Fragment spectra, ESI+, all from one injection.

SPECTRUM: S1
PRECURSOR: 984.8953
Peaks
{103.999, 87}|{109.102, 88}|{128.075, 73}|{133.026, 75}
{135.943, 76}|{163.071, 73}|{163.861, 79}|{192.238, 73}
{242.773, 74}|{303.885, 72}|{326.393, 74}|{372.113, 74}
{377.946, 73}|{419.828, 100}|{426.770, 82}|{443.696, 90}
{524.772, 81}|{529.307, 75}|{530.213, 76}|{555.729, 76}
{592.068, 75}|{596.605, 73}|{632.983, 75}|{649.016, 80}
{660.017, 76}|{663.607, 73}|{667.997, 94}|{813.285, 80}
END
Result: Ion formula probably C63H118NO6+. Some main peaks are unassigned, so the spectrum may be mixed. RT 21.4 min. Collision energy 30.

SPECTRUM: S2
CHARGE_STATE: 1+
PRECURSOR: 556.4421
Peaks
{88.112, 14}|{89.060, 100} <C4H9O2+>|{133.086, 78} <C6H13O3+>|{177.112, 33} <C8H17O4+>
{209.998, 11}|{237.191, 10}|{371.227, 15} <C16H35O9+>
END
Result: Likely Octaethylene glycol monododecyl ether, CCCCCCCCCCCCOCCOCCOCCOCCOCCOCCOCCOCCO or a close isomer (C28H58O9, [M+NH4]+). Likely class: Organooxygen compounds. RT 21.4 min. Collision energy 30.
Chance of each structure for C28H58O9 [M+NH4]+: Octaethylene glycol monododecyl ether, CCCCCCCCCCCCOCCOCCOCCOCCOCCOCCOCCOCCO, p=74%; none of these, p=26%

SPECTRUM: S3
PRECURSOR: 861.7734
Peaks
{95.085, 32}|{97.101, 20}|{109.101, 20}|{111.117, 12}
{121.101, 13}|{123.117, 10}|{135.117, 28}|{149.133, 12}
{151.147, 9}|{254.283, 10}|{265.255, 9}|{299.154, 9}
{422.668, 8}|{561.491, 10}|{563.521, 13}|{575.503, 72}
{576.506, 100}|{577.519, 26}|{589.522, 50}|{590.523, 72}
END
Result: The ion is C54H102NO6+. Likely class: Glycerolipids. The selected precursor is its M+1 isotope peak. The spectrum may be mixed. RT 21.4 min. Collision energy 30.

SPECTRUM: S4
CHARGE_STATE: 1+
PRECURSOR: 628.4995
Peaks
{89.060, 94} <C4H9O2+>|{104.140, 16}|{112.043, 18}|{133.086, 100} <C6H13O3+>
{177.113, 45} <C8H17O4+>|{195.985, 19}|{418.346, 21}|{424.290, 20}
END
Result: [M+NH4]+ of C32H66O10; a weak lead is CCCCCCCCCCCCCCOCCOCCOCCOCCOCCOCCOCCOCCOCCO or something close to it. Likely class: Organooxygen compounds. RT 21.4 min. Collision energy 30.
Chance of each structure for C32H66O10 [M+NH4]+: CCCCCCCCCCCCCCOCCOCCOCCOCCOCCOCCOCCOCCOCCO, p=62%; none of these, p=38%

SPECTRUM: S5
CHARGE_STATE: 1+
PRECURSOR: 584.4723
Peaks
{89.060, 95} <C4H9O2+>|{133.085, 100} <C6H13O3+>|{137.181, 14}|{177.113, 38} <C8H17O4+>
{203.260, 13}|{209.151, 14}|{302.333, 15}|{371.226, 14} <C16H35O9+>
END
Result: [M+NH4]+ of C30H62O9; a weak lead is CCCCCCCCCCCCCCOCCOCCOCCOCCOCCOCCOCCOCCO or something close to it. Likely class: Organooxygen compounds. RT 21.4 min. Collision energy 30.
Chance of each structure for C30H62O9 [M+NH4]+: CCCCCCCCCCCCCCOCCOCCOCCOCCOCCOCCOCCOCCO, p=59%; none of these, p=41%

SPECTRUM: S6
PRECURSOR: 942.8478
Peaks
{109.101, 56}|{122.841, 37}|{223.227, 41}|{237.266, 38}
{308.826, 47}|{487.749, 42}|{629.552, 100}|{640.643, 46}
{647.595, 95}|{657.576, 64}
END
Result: Ion formula probably C60H112NO6+. RT 21.4 min. Collision energy 30.

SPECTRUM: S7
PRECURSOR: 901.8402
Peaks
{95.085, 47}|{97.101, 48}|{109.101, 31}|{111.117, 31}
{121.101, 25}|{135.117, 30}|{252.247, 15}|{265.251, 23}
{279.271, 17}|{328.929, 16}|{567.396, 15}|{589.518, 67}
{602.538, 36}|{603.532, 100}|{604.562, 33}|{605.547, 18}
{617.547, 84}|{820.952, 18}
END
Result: Ion formula probably C58H110NO5+. RT 21.4 min. Collision energy 30.

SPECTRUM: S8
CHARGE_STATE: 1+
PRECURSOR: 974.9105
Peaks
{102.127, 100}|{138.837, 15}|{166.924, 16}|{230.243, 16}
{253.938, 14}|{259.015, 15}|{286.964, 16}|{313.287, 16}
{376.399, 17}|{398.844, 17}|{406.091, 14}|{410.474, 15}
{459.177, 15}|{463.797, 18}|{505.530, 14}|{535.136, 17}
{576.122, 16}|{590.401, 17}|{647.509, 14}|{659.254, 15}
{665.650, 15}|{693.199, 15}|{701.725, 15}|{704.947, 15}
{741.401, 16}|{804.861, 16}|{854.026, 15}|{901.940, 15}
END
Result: Ion formula probably C62H120NO6+. Some main peaks are unassigned, so the spectrum may be mixed. RT 21.4 min. Collision energy 30.

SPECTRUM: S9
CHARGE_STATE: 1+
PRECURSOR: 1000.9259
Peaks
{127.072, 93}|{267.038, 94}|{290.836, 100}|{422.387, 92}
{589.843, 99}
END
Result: Ion formula probably C64H122NO6+. This scan alone may not settle the call. Some main peaks are unassigned, so the spectrum may be mixed. RT 21.4 min. Collision energy 30.

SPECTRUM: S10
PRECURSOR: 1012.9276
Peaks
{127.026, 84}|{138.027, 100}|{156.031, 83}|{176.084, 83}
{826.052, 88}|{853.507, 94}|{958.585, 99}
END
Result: Ion formula probably C65H122NO6+. This scan alone may not settle the call. Some main peaks are unassigned, so the spectrum may be mixed. RT 21.4 min. Collision energy 30.

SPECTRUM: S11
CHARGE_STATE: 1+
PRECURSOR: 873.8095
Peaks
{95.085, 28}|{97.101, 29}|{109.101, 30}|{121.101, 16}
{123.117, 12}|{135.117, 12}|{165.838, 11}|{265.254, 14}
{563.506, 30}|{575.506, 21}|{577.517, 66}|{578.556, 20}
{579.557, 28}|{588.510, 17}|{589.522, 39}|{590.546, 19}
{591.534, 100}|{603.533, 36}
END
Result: The ion is C56H106NO5+. Likely class: Glycerolipids. The selected precursor is its M+1 isotope peak. RT 21.4 min. Collision energy 30.

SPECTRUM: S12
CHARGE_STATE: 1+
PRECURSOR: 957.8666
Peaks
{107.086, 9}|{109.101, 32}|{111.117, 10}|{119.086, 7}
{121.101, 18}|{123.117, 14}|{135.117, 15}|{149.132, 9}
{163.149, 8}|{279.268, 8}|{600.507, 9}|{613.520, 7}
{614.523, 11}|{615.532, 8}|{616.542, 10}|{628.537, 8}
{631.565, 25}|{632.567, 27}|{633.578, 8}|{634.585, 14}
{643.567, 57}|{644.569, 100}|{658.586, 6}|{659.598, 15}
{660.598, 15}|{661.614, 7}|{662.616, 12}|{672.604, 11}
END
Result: The ion is C61H114NO6+. The selected precursor is its M+1 isotope peak. RT 21.4 min. Collision energy 30.

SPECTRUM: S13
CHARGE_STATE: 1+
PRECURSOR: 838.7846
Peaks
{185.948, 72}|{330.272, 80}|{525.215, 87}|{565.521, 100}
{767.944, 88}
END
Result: Ion formula probably C52H104NO6+. Some main peaks are unassigned, so the spectrum may be mixed. RT 21.4 min. Collision energy 30.

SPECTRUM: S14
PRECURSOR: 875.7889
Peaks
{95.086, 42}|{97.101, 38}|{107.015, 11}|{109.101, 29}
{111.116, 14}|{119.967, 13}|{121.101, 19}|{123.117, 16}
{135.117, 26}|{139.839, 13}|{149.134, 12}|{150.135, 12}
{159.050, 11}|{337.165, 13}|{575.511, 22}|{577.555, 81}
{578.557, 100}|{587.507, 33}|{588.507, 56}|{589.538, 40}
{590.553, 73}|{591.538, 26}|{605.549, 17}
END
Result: Ion formula probably C55H104NO6+. Likely class: Glycerolipids. The selected precursor is its M+1 isotope peak. RT 21.4 min. Collision energy 30.

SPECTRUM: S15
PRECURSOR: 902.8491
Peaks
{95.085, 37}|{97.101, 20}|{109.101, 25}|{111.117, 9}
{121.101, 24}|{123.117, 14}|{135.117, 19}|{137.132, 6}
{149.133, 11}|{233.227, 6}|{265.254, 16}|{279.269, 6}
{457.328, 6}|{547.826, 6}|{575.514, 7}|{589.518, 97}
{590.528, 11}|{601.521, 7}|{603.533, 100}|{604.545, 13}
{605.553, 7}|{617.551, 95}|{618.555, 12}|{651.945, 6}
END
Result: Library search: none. No formula scored well. Fragments with one fitting formula: 137.132 C10H17+, 135.117 C10H15+, 123.117 C9H15+, 121.101 C9H13+, 111.117 C8H15+, 109.101 C8H13+, 97.101 C7H13+, 95.085 C7H11+. The spectrum may be mixed. RT 21.4 min. Collision energy 30.

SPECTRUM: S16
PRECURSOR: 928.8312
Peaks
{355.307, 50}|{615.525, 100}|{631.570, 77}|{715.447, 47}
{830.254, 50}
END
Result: Ion formula probably C59H110NO6+. RT 21.4 min. Collision energy 30.

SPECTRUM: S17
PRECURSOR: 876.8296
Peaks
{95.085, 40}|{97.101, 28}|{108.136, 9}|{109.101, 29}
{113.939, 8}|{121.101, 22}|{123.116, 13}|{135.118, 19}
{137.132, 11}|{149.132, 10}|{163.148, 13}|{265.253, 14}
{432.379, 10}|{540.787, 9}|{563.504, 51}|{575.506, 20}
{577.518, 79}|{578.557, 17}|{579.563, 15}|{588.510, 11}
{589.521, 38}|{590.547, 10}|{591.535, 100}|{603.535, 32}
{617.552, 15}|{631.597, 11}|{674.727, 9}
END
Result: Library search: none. No formula scored well. Fragments with one fitting formula: 163.148 C12H19+, 149.132 C11H17+, 137.132 C10H17+, 123.116 C9H15+, 121.101 C9H13+, 109.101 C8H13+, 97.101 C7H13+, 95.085 C7H11+. The spectrum may be mixed. RT 21.4 min. Collision energy 30.

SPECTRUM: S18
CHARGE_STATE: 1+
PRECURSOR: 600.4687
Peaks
{87.044, 35} <C4H7O2+>|{89.060, 59} <C4H9O2+>|{102.128, 34}|{125.083, 29}
{133.086, 100} <C6H13O3+>
END
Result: Ion formula probably C30H66NO10+. RT 21.4 min. Collision energy 30.

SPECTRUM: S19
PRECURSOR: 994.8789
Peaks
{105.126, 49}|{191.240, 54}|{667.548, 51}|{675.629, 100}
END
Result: Ion formula probably C64H116NO6+. RT 21.4 min. Collision energy 30.

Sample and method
Sample origin: Caenorhabditis elegans
MS platform: Thermo Orbitrap ID-X Tribrid
Study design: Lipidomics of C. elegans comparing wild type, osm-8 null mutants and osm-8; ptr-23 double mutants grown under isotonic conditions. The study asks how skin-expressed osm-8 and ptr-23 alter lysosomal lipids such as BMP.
Sample: medium: NGM plates with OP50, 51 mM NaCl; genotype: osm-8(dr170) ptr-23(dr180) double mutant; time: day 1 adult; method: positive mode lipidomics, C18; material: whole worms (day 1 adults)
Project: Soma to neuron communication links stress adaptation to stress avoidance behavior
